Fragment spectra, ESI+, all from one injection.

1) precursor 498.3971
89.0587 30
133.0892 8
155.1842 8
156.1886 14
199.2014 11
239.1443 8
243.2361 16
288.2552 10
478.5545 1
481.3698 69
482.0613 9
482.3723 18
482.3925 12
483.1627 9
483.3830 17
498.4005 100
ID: Neutral losses: NH3 to 481.3698. Composition C25H56NO8+; not identified further. This scan alone may not settle the call. Retention 2.5 min.

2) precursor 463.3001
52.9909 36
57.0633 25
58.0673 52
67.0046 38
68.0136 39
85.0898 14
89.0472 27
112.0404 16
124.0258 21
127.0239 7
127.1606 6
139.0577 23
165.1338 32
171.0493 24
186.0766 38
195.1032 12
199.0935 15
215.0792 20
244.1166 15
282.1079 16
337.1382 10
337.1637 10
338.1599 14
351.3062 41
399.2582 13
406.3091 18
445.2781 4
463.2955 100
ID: By mass alone: 112.0404 C5H6NO2+, 68.0136 C3H2NO+. Retention 2.6 min.

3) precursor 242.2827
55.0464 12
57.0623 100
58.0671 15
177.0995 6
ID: Composition C16H36N+; not identified further. Much of the strong signal is not assigned to this ion. Retention 2.6 min.

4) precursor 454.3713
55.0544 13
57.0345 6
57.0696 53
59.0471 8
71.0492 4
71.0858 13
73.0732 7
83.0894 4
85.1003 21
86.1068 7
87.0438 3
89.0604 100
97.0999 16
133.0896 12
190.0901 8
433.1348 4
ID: Tentatively CCCCCCCCCCCOCCOCCOCCOCCOCCOCCO or a related isomer (C23H48O7, [M+NH4]+). Class: Organooxygen compounds. Retention 2.5 min.
Candidates for C23H48O7 [M+NH4]+, with the chance of each: CCCCCCCCCCCOCCOCCOCCOCCOCCOCCO, p=0.51 | not listed, p=0.49

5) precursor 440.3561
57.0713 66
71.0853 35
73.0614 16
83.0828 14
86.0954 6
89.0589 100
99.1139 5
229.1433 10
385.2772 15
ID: Ion C22H50NO7+, likely [M+NH4]+ of C22H46O7; structure open. Class: Organooxygen compounds. Retention 2.4 min.
Candidates for C22H46O7 [M+NH4]+, with the chance of each: CCCCCCCCCCOCCOCCOCCOCCOCCOCCO, p=0.50 | not listed, p=0.50

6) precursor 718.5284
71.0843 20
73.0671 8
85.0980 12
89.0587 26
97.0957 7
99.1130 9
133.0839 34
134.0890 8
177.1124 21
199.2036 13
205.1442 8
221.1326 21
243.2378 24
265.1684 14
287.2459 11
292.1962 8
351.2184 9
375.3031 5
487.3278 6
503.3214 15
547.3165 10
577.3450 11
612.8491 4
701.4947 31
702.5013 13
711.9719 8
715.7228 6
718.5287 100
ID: Tentative composition C35H76NO13+. Retention 2.4 min.

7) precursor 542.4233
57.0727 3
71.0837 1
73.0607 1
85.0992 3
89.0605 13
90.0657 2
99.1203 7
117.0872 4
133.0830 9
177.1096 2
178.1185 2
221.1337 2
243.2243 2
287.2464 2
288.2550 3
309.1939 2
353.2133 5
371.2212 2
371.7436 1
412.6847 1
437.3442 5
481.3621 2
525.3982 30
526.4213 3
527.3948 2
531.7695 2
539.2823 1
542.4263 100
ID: Neutral losses: NH3 to 525.3982. Ion C27H60NO9+, likely [M+NH4]+ of C27H56O9; structure open. This scan alone may not settle the call. Retention 2.5 min.
Candidates for C27H56O9 [M+NH4]+, with the chance of each: CCCCCCCCCCCOCCOCCOCCOCCOCCOCCOCCOCCO, p=0.31 | CCCCCCCCCCCCOCOCCOCCOCCOCCOCCOCCOCCO, p=0.17 | CCCCCCOCCOCCOCCOCCOCCOCCOCCOCCOCCCCC, p=0.03 | 1,3-bis[2-[2-(2-hexoxyethoxy)ethoxy]ethoxy]propan-2-ol, CCCCCCOCCOCCOCCOCC(O)COCCOCCOCCOCCCCCC, p=0.03 | CCCCCCCOCCOCCOCCOCCOCCOCCOCCOCCOCCCC, p=0.03 | not listed, p=0.43

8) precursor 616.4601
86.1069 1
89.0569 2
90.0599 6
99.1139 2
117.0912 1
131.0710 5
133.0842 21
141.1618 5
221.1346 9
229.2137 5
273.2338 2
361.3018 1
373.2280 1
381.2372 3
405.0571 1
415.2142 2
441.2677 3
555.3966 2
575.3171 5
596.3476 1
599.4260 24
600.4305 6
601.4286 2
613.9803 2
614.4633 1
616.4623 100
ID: Ion C30H66NO11+, likely [M+NH4]+ of C30H62O11; structure open. Retention 2.3 min.

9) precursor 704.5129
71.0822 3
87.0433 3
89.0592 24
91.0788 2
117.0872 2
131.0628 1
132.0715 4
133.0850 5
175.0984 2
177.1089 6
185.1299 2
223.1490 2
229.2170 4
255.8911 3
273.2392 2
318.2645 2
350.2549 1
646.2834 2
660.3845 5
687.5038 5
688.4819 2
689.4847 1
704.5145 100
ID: Tentative composition C34H74NO13+. Retention 2.3 min.
Candidates for C34H70O13 [M+NH4]+, with the chance of each: CCCCCCCCCCOCCOCCOCCOCCOCCOCCOCCOCCOCCOCCOCCOCCO, p=0.16 | not listed, p=0.84

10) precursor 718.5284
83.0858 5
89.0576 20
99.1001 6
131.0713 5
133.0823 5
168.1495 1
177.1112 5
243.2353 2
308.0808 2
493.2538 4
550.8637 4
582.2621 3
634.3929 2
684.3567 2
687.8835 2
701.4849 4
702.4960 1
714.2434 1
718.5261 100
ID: Tentative composition C35H76NO13+. Retention 2.4 min.

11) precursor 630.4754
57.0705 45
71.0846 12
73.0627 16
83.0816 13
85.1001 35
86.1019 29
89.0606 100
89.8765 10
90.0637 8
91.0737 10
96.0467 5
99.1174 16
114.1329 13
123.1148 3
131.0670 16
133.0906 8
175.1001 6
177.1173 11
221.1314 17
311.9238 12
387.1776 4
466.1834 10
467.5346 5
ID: Tentatively CCCCCCCCCCCOCCOCCOCCOCCOCCOCCOCCOCCOCCOCCO or a related isomer (C31H64O11, [M+NH4]+). Class: Organooxygen compounds. Retention 2.5 min.
Candidates for C31H64O11 [M+NH4]+, with the chance of each: CCCCCCCCCCCOCCOCCOCCOCCOCCOCCOCCOCCOCCOCCO, p=0.66 | not listed, p=0.34

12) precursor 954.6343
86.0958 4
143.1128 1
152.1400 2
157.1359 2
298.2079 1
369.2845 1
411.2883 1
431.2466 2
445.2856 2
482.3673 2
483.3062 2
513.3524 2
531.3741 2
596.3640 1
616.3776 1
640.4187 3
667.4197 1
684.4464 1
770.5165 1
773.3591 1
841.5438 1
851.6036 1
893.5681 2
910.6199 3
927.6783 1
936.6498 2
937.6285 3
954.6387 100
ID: By mass alone: 86.0958 C5H12N+. Commonly read as 86.0958 (leucine or isoleucine immonium), though other structures fit. Retention 2.4 min.

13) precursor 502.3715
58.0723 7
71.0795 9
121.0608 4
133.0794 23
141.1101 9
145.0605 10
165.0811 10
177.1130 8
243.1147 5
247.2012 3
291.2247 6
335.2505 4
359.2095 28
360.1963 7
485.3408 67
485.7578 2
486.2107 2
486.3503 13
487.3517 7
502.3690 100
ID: Tentative composition C27H52NO7+. This scan alone may not settle the call. Retention 2.6 min.

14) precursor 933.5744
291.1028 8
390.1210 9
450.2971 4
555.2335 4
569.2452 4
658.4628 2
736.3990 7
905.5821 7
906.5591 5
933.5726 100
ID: Neutral losses: HCN to 906.5591, CO to 905.5821. Retention 2.3 min.

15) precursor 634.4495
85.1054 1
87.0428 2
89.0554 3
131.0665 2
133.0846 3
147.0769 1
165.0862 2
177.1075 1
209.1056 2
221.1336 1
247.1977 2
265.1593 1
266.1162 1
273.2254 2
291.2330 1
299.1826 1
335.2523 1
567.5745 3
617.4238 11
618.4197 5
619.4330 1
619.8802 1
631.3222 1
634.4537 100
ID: Neutral losses: NH3 to 617.4238. Tentative composition C33H64NO10+. Class: Phenol ethers. Retention 2.5 min.

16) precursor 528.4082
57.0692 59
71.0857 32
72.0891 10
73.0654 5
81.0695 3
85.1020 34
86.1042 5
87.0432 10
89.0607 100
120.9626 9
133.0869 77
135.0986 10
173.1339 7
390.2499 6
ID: Tentatively CCCCCCCCCCOCCOCCOCCOCCOCCOCCOCCOCCO or a related isomer (C26H54O9, [M+NH4]+). Class: Organooxygen compounds. Retention 2.4 min.
Candidates for C26H54O9 [M+NH4]+, with the chance of each: CCCCCCCCCCOCCOCCOCCOCCOCCOCCOCCOCCO, p=0.69 | not listed, p=0.31

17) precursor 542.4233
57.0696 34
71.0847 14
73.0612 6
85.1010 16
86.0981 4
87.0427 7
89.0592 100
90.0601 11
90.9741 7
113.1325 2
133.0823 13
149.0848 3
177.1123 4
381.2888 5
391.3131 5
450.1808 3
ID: Tentatively CCCCCCCCCCCOCCOCCOCCOCCOCCOCCOCCOCCO or a related isomer (C27H56O9, [M+NH4]+). Class: Organooxygen compounds. Retention 2.5 min.
Candidates for C27H56O9 [M+NH4]+, with the chance of each: CCCCCCCCCCCOCCOCCOCCOCCOCCOCCOCCOCCO, p=0.58 | not listed, p=0.42

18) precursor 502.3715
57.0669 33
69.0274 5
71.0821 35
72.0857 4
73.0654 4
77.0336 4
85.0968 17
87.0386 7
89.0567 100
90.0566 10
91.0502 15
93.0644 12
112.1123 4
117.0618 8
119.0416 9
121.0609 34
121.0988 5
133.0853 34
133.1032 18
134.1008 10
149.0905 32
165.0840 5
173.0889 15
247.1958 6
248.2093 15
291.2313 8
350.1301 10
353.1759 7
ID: Tentative composition C27H52NO7+. This scan alone may not settle the call. Much of the strong signal is not assigned to this ion. Retention 2.6 min.

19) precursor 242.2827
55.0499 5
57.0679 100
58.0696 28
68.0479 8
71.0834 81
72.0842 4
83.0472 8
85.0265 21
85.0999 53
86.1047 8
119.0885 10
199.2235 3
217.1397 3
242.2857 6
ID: Composition C16H36N+; not identified further. This scan alone may not settle the call. Much of the strong signal is not assigned to this ion. Retention 2.6 min.

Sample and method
Organism: Antarctic bacteria
MS platform: Agilent QTOF
Sample: treatment: sodium nitroprusside (SNP); medium: CGA
Title: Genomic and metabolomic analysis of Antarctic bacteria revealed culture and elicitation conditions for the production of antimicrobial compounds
